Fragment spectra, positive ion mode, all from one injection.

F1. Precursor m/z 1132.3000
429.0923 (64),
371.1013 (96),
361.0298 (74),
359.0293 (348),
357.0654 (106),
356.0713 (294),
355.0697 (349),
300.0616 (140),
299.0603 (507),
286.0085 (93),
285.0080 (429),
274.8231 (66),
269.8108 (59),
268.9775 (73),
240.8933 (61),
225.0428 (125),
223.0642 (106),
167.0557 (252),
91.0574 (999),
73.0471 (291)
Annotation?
Reads as siloxane background ion. A better scan would help confirm this. Estimated probability 0.93. Retention time: 363 s.

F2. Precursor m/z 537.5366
537.5358 (65) = C34H69N2O2+ (precursor),
300.3075 (67),
299.3053 (317) = C18H39N2O+,
283.2823 (238),
282.2779 (999) = C18H36NO+,
281.2950 (351) = C18H37N2+
Which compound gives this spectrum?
Tentatively N-[2-(hexadecanoylamino)ethyl]hexadecanamide, CCCCCCCCCCCCCCCC(=O)NCCNC(=O)CCCCCCCCCCCCCCC or a related isomer (C34H68N2O2, [M+H]+). Class: Fatty Acyls. Estimated probability 0.68. Retention time: 363 s.
Structure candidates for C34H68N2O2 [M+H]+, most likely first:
N-[2-(hexadecanoylamino)ethyl]hexadecanamide, CCCCCCCCCCCCCCCC(=O)NCCNC(=O)CCCCCCCCCCCCCCC, p=0.68
none of these, p=0.32

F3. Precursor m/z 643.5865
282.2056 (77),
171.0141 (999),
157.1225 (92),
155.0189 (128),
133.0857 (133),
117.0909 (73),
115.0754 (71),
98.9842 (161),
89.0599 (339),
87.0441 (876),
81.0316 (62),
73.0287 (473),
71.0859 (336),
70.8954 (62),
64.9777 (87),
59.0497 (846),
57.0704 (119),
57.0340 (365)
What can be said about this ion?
By mass alone: 89.0599 C4H9O2+, 87.0441 C4H7O2+, 73.0287 C3H5O2+, 71.0859 C5H11+, 59.0497 C3H7O+, 57.0704 C4H9+, 57.0340 C3H5O+. Often a marker: 89.0599 (polyethylene glycol unit); isomers are possible. Retention time: 364 s.

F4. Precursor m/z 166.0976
166.0976 (391) = C8H12N3O+ (precursor),
148.0870 (35),
125.0905 (70),
125.0822 (113),
125.0711 (84) = C6H9N2O+ (loss of C2H3N),
124.0870 (999) = C6H10N3+ (loss of C2H2O),
84.0446 (70) = C4H6NO+ (loss of C4H6N2),
83.0605 (31)
Annotation?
Likely formula C8H11N3O ([M+H]+, ion C8H12N3O+). Estimated probability 0.89. Retention time: 364 s.
Structure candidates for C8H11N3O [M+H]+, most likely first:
N-(2,5-dimethylpyrimidin-4-yl)acetamide, CC(=O)Nc1nc(C)ncc1C (in silico), p=0.09
CC(=O)Nc1cnc(C)nc1C (in silico), p=0.04
CC(=O)Nc1nc(C)cnc1C (in silico), p=0.04
none of these, p=0.83

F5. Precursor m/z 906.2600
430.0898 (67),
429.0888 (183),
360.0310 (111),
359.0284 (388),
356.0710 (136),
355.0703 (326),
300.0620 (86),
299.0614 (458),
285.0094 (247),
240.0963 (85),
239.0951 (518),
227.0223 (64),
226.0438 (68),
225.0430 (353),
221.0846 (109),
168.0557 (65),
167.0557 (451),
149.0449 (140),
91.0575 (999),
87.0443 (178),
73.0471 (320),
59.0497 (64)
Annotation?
Reads as siloxane background ion. Estimated probability 0.95. Retention time: 367 s.

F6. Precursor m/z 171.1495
171.1493 (999) = C9H19N2O+ (precursor),
130.0611 (37),
90.0743 (33),
89.0710 (776) = C3H9N2O+ (loss of C6H10),
83.0857 (128) = C6H11+ (loss of C3H8N2O),
72.0447 (481) = C3H6NO+ (loss of C6H13N),
55.0548 (32) = C4H7+ (loss of C5H12N2O)
Annotation?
Likely formula C9H18N2O ([M+H]+, ion C9H19N2O+). Estimated probability 0.90. Retention time: 368 s.
Structure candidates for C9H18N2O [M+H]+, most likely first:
3-Cyclohexyl-1,1-dimethylurea, CN(C)C(=O)NC1CCCCC1, p=0.28
none of these, p=0.72

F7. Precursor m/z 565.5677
565.5649 (94) = C36H73N2O2+ (precursor),
328.3402 (51),
327.3366 (201) = C20H43N2O+,
311.3138 (185),
310.3422 (35),
310.3090 (999) = C20H40NO+,
309.3261 (300) = C20H41N2+,
300.3083 (32),
299.3048 (232) = C18H39N2O+,
283.2819 (198),
282.2782 (927) = C18H36NO+,
281.2949 (309) = C18H37N2+,
87.0441 (37),
59.0498 (101) = C3H7O+
What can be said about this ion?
Likely N-[2-(hexadecanoylamino)ethyl]octadecanamide, CCCCCCCCCCCCCCCCCC(=O)NCCNC(=O)CCCCCCCCCCCCCCC or a close isomer (C36H72N2O2, [M+H]+). Class: Fatty Acyls. Estimated probability 0.73. Retention time: 371 s.
Structure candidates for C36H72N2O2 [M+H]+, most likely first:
N-[2-(hexadecanoylamino)ethyl]octadecanamide, CCCCCCCCCCCCCCCCCC(=O)NCCNC(=O)CCCCCCCCCCCCCCC, p=0.73
none of these, p=0.27

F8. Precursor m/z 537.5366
537.5382 (71) = C34H69N2O2+ (precursor),
300.3090 (57),
299.3051 (277) = C18H39N2O+,
283.2822 (252),
282.2779 (999) = C18H36NO+,
281.2950 (369) = C18H37N2+
What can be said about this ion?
Tentatively N-[2-(hexadecanoylamino)ethyl]hexadecanamide, CCCCCCCCCCCCCCCC(=O)NCCNC(=O)CCCCCCCCCCCCCCC or a related isomer (C34H68N2O2, [M+H]+). Class: Fatty Acyls. Estimated probability 0.68. Retention time: 374 s.
Structure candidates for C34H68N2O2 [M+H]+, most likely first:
N-[2-(hexadecanoylamino)ethyl]hexadecanamide, CCCCCCCCCCCCCCCC(=O)NCCNC(=O)CCCCCCCCCCCCCCC, p=0.68
none of these, p=0.32

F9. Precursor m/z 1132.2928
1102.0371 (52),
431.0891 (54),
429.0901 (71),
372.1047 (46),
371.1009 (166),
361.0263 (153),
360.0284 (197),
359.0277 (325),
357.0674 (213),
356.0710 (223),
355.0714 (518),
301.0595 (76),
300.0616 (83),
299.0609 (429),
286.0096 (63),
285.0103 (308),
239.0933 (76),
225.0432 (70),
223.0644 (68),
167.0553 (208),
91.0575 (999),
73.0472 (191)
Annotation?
Reads as siloxane background ion. Estimated probability 0.95. Retention time: 374 s.

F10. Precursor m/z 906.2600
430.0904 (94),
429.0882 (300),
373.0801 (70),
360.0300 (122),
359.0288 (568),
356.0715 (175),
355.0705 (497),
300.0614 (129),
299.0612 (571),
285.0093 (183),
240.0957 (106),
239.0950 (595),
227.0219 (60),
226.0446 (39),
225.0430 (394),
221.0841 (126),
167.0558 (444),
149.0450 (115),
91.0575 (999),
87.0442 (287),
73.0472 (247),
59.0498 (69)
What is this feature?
Reads as siloxane background ion. Estimated probability 0.95. Retention time: 377 s.

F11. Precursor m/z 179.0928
179.0928 (245) = C8H11N4O+ (precursor),
162.1027 (59),
139.9878 (66),
139.0973 (81),
138.1024 (173),
138.0865 (83),
138.0660 (57) = C6H8N3O+ (loss of C2H3N),
137.1068 (47),
137.0822 (999) = C6H9N4+ (loss of C2H2O),
136.0869 (93) = C7H10N3+ (loss of HNCO),
124.0869 (54) = C6H10N3+ (loss of C2HNO),
122.0712 (70) = C6H8N3+ (loss of C2H3NO),
120.0555 (69) = C6H6N3+ (loss of C2H5NO),
116.9720 (112),
112.0870 (55) = C5H10N3+ (loss of C3HNO),
110.0717 (77) = C5H8N3+ (loss of C3H3NO),
105.0336 (567),
97.0761 (105) = C5H9N2+ (loss of C3H2N2O),
96.0556 (69) = C4H6N3+ (loss of C4H5NO),
95.0605 (210) = C5H7N2+ (loss of C3H4N2O),
56.0501 (40) = C3H6N+ (loss of C5H5N3O)
What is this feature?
Ion formula probably C8H11N4O+. Estimated probability 0.82. Retention time: 380 s.

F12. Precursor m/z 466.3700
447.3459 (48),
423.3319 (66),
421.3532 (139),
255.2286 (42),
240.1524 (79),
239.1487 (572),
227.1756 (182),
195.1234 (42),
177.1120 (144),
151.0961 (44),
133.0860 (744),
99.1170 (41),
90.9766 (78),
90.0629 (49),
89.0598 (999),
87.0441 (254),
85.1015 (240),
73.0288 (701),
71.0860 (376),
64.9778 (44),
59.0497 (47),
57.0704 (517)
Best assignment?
By mass alone: 89.0598 C4H9O2+, 87.0441 C4H7O2+, 85.1015 C6H13+, 73.0288 C3H5O2+, 71.0860 C5H11+, 57.0704 C4H9+. Often a marker: 89.0598 (polyethylene glycol unit); isomers are possible. Retention time: 382 s.

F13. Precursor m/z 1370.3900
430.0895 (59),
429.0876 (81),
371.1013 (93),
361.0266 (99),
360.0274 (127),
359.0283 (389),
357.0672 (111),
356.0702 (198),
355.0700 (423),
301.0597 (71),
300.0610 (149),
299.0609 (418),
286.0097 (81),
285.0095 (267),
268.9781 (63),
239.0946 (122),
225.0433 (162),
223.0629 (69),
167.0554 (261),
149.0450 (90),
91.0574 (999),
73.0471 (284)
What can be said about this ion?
Reads as siloxane background ion. Estimated probability 0.95. Retention time: 382 s.

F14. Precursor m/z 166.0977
166.0976 (380) = C8H12N3O+ (precursor),
125.0905 (67),
125.0822 (161),
125.0710 (81) = C6H9N2O+ (loss of C2H3N),
124.0870 (999) = C6H10N3+ (loss of C2H2O),
84.0446 (79) = C4H6NO+ (loss of C4H6N2)
What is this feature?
Likely formula C8H11N3O ([M+H]+, ion C8H12N3O+). Estimated probability 0.89. Retention time: 385 s.
Structure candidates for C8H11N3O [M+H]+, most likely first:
N-(2,5-dimethylpyrimidin-4-yl)acetamide, CC(=O)Nc1nc(C)ncc1C (in silico), p=0.09
CC(=O)Nc1cnc(C)nc1C (in silico), p=0.04
CC(=O)Nc1nc(C)cnc1C (in silico), p=0.04
none of these, p=0.83

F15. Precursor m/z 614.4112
89.0598 (35),
88.0475 (61),
87.0442 (999) = C4H7O2+,
59.0497 (203) = C3H7O+
Identity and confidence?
Ion formula probably C29H60NO12+. Estimated probability 0.52. Retention time: 386 s.

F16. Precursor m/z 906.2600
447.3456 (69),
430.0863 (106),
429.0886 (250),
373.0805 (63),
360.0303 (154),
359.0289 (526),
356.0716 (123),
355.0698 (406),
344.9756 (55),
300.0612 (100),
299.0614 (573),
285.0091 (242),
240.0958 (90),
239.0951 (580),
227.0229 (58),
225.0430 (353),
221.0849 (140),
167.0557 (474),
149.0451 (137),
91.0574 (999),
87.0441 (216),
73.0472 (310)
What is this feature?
Reads as siloxane background ion. Estimated probability 0.95. Retention time: 388 s.

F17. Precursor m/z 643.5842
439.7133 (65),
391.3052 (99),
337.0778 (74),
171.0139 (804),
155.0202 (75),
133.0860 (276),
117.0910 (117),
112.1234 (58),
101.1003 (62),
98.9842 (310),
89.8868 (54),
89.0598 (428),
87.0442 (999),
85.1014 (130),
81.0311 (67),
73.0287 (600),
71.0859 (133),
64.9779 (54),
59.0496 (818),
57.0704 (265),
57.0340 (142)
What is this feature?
By mass alone: 89.0598 C4H9O2+, 87.0442 C4H7O2+, 85.1014 C6H13+, 73.0287 C3H5O2+, 71.0859 C5H11+, 59.0496 C3H7O+, 57.0704 C4H9+, 57.0340 C3H5O+. Often a marker: 89.0598 (polyethylene glycol unit); isomers are possible. Retention time: 389 s.

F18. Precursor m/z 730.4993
89.0600 (34),
88.0476 (30),
87.0442 (999) = C4H7O2+,
73.0287 (130) = C3H5O2+,
59.0496 (154) = C3H7O+
What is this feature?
Ion formula probably C35H72NO14+. Estimated probability 0.64. Retention time: 389 s.

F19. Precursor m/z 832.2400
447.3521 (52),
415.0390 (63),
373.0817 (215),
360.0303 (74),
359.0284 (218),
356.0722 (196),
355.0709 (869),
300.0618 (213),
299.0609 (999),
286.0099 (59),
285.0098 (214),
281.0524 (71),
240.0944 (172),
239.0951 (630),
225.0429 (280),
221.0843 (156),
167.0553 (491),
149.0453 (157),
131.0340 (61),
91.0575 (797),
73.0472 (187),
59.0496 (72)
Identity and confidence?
Reads as siloxane background ion. Estimated probability 0.95. Retention time: 390 s.

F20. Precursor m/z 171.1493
171.1494 (999) = C9H19N2O+ (precursor),
132.0556 (58),
130.0613 (41),
91.0291 (42),
90.0744 (43),
89.0711 (765) = C3H9N2O+ (loss of C6H10),
83.0856 (121) = C6H11+ (loss of C3H8N2O),
72.0448 (477) = C3H6NO+ (loss of C6H13N),
55.0548 (51) = C4H7+ (loss of C5H12N2O)
Annotation?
Likely formula C9H18N2O ([M+H]+, ion C9H19N2O+). Estimated probability 0.89. Retention time: 391 s.
Structure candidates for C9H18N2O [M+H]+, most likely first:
3-Cyclohexyl-1,1-dimethylurea, CN(C)C(=O)NC1CCCCC1, p=0.28
none of these, p=0.72

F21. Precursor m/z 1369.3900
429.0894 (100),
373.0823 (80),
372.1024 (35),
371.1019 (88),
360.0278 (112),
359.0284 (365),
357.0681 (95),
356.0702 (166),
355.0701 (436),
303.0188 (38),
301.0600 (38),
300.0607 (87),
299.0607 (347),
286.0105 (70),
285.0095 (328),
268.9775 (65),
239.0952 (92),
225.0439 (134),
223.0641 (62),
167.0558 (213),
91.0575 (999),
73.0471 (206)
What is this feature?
Reads as siloxane background ion. Estimated probability 0.95. Retention time: 392 s.

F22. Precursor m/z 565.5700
565.5650 (113) = C36H73N2O2+ (precursor),
393.4347 (33),
328.3416 (51),
327.3368 (250) = C20H43N2O+,
311.3138 (258),
310.3088 (842) = C20H40NO+,
309.3261 (310) = C20H41N2+,
300.3080 (32),
299.3055 (260) = C18H39N2O+,
283.2819 (201),
282.2779 (999) = C18H36NO+,
281.2950 (378) = C18H37N2+,
226.9501 (42),
64.9778 (54)
Identity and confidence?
Likely N-[2-(hexadecanoylamino)ethyl]octadecanamide, CCCCCCCCCCCCCCCCCC(=O)NCCNC(=O)CCCCCCCCCCCCCCC or a close isomer (C36H72N2O2, [M+H]+). Class: Fatty Acyls. Estimated probability 0.73. Retention time: 394 s.
Structure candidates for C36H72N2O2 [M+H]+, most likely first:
N-[2-(hexadecanoylamino)ethyl]octadecanamide, CCCCCCCCCCCCCCCCCC(=O)NCCNC(=O)CCCCCCCCCCCCCCC, p=0.73
none of these, p=0.27

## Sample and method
Mass spectrometer: Q Exactive
Run details: method: Q Exactive, Vanquish, DDA, positive mode; run type: blank
Title: cyclic peptide 94NPD2 - positive mode
Keywords: gnps
